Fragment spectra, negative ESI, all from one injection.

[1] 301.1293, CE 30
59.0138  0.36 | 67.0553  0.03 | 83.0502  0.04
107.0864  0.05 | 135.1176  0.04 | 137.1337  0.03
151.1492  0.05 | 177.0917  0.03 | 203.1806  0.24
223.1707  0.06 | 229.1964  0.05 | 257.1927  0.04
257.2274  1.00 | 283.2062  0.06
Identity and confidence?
Ion formula C14H21O7-; adduct and structure open. This scan alone may not settle the call. The spectrum may be mixed. Eluted at 215 s.

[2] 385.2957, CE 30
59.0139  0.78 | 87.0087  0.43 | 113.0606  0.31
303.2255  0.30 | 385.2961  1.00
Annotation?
Ion formula C22H41O5-; adduct and structure open. This scan alone may not settle the call. Estimated probability 0.93. The spectrum may be mixed. Eluted at 215 s.
Peak formulas, by exact mass: 59.0139 C2H3O2-; 87.0087 C3H3O3-; 113.0606 C6H9O2-; 385.2961 C22H41O5- (precursor)

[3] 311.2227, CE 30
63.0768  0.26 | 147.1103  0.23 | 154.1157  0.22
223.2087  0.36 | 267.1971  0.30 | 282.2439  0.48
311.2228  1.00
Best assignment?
Ion formula probably C18H31O4-. This scan alone may not settle the call. The spectrum may be mixed. Eluted at 215 s.

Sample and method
Sample origin: Caenorhabditis elegans
MS platform: Thermo Orbitrap ID-X Tribrid
Study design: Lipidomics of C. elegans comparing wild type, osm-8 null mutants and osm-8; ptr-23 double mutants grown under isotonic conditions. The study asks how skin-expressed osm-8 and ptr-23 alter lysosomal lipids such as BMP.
Medium: NGM plates with OP50, 51 mM NaCl
Genotype: osm-8(dr170) mutant
Method: negative mode lipidomics, C18
Time: day 1 adult
Material: whole worms (day 1 adults)
Dataset: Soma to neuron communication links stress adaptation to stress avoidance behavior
